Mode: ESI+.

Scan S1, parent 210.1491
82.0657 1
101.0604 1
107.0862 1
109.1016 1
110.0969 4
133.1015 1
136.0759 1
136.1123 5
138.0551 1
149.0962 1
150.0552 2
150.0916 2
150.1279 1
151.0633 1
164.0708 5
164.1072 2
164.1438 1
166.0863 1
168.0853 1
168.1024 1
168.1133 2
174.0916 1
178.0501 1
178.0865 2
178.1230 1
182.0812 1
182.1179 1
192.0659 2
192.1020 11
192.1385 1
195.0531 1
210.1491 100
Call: Composition C12H20NO2+; not identified further. Elutes at 204 s.

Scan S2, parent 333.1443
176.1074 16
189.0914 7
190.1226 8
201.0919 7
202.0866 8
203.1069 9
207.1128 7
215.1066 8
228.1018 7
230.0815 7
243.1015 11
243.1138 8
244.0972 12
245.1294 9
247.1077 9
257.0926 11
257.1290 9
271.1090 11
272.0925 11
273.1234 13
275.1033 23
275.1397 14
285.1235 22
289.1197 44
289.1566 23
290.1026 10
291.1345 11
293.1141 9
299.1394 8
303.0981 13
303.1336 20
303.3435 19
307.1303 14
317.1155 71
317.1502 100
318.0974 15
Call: Composition C17H21N2O5+; not identified further. This scan alone may not settle the call. Elutes at 239 s.

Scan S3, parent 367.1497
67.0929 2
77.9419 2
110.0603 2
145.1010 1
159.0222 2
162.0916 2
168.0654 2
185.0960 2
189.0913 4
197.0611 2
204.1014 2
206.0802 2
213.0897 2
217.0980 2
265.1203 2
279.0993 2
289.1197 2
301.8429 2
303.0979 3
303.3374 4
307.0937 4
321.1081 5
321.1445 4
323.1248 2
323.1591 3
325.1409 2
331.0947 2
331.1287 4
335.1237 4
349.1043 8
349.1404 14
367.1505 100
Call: Ion formula probably C17H23N2O7+. Elutes at 150 s.

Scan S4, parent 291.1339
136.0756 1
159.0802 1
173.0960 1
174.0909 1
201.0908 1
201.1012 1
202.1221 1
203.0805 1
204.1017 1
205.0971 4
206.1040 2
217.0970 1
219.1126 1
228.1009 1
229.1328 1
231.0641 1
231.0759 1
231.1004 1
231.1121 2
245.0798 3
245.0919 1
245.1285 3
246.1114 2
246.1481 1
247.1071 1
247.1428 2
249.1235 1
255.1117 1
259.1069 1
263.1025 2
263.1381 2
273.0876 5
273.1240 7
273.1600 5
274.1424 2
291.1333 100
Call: Ion formula probably C15H19N2O4+. Elutes at 136 s.

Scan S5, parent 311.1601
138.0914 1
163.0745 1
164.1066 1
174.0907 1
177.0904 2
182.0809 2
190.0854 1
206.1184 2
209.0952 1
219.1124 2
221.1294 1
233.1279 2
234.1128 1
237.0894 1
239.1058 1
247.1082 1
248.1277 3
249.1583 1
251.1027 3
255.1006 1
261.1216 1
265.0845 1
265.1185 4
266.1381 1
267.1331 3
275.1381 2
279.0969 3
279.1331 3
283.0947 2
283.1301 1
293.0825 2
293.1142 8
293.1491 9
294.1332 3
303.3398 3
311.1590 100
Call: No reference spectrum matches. No formula scored well. Losses from the precursor: NH3 to 294.1332, H2O to 293.1491, C2H4 to 283.1301, C2H6O to 265.1185. Fragments with one fitting formula: 138.0914 C8H12NO+. Elutes at 201 s.

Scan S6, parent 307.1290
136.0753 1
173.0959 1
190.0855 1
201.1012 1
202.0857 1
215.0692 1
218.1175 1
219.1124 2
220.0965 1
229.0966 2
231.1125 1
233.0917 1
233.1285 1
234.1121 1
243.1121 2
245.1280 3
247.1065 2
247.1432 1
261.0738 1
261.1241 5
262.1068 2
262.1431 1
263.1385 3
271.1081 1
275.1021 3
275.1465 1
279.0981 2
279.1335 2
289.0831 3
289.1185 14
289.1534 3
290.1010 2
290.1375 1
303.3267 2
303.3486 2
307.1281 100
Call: Composition C15H19N2O5+; not identified further. Elutes at 149 s.

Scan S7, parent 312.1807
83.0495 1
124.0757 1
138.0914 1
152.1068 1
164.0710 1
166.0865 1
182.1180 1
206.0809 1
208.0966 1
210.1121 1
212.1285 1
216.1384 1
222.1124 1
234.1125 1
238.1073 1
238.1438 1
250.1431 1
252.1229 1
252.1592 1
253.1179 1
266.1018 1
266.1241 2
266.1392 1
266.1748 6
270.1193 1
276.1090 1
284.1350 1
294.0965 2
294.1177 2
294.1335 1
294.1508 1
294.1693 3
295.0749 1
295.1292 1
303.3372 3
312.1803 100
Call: Ion formula probably C16H26NO5+. Elutes at 128 s.

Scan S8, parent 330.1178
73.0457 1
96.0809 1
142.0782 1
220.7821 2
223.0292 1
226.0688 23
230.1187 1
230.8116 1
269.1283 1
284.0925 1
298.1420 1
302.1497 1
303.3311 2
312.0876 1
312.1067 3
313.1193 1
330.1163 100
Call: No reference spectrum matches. Ranked ion formulas (unconfirmed): C14H20NO8+ 0.23. Elutes at 144 s.

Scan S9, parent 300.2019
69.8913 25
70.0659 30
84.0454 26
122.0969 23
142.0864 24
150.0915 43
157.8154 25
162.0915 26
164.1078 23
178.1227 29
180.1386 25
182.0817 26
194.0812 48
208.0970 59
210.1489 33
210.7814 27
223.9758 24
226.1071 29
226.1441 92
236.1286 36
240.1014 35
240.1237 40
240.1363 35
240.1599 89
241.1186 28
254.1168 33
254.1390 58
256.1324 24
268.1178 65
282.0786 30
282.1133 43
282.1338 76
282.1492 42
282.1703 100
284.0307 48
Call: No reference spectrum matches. No formula scored well. Elutes at 270 s.

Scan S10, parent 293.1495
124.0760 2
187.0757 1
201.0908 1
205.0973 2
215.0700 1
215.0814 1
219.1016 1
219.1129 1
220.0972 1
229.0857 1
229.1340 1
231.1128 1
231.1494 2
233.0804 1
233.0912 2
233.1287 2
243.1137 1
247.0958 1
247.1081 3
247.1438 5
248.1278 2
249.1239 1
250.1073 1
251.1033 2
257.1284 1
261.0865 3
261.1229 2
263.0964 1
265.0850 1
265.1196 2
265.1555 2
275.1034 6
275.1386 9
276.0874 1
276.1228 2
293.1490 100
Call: Composition C15H21N2O4+; not identified further. Elutes at 223 s.

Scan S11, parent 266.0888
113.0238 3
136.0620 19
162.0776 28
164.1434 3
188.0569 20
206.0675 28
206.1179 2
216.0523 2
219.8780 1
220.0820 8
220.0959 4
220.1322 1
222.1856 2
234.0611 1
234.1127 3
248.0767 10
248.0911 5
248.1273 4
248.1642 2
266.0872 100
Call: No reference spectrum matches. Ranked ion formulas (unconfirmed): C10H12N5O4+ 0.89. The first would be C10H11N5O4 as [M+H]+. Losses from the precursor: C2H4O2 to 206.0675. Fragments with one fitting formula: 162.0776 C7H8N5+, 136.0620 C5H6N5+, 113.0238 C5H5O3+. Often a marker: 136.0620 (protonated adenine); isomers are possible. Elutes at 144 s.

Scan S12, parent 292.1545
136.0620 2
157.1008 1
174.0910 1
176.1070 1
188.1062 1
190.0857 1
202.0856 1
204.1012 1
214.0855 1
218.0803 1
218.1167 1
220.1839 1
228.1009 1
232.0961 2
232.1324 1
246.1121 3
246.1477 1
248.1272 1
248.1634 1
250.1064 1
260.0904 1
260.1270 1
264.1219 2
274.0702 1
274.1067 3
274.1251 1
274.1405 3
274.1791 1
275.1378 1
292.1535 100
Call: Ion formula probably C16H22NO4+. The call may need more than this one scan. Elutes at 210 s.

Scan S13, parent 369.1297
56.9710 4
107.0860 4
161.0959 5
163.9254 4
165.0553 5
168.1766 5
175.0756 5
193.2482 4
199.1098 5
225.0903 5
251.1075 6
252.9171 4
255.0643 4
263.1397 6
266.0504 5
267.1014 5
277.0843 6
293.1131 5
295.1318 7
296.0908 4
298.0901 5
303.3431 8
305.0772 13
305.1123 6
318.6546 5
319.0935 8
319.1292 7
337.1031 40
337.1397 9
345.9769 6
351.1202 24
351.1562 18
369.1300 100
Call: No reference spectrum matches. No formula scored well. Losses from the precursor: H2O to 351.1202, CH4O to 337.1031. Fragments with one fitting formula: 107.0860 C8H11+. Elutes at 218 s.

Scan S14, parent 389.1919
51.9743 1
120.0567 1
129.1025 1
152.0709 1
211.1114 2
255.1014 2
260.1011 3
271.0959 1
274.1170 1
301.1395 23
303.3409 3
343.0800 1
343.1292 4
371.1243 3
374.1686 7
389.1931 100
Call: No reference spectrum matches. No formula scored well. Fragments with one fitting formula: 152.0709 C8H10NO2+, 129.1025 C6H13N2O+. Elutes at 164 s.

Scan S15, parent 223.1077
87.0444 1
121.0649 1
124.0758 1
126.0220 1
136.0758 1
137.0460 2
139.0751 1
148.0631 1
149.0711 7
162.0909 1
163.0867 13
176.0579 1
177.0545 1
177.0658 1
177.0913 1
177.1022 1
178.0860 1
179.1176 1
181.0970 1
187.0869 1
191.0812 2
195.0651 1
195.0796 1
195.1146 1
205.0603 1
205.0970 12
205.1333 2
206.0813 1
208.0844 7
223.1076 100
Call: Likely formula C11H14N2O3 ([M+H]+, ion C11H15N2O3+). Elutes at 158 s.

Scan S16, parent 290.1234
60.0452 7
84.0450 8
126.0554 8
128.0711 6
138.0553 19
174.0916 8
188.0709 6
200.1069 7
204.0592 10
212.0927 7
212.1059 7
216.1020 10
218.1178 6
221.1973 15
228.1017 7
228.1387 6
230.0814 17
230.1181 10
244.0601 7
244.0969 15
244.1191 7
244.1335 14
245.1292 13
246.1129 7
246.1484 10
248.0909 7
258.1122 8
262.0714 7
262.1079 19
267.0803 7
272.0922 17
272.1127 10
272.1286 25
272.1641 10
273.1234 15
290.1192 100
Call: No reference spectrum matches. No formula scored well. Losses from the precursor: H2O to 272.1127, CH2O2 to 244.1191, C6H10O5 to 128.0711. Fragments with one fitting formula: 138.0553 C7H8NO2+, 128.0711 C6H10NO2+, 126.0554 C6H8NO2+, 84.0450 C4H6NO+. Often a marker: 84.0450 (glutamate or glutamine fragment); isomers are possible. Elutes at 119 s.

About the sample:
Listed for the study as a whole: Synechococcus, environmental samples
Mass spectrometer: Orbitrap QExactive HF
Preparation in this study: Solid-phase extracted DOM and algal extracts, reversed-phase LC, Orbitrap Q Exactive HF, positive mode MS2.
This injection: material: mixture of algal extract and marine DOM
Project: DOM Interlab-LCMS 2021 - lab15
Repository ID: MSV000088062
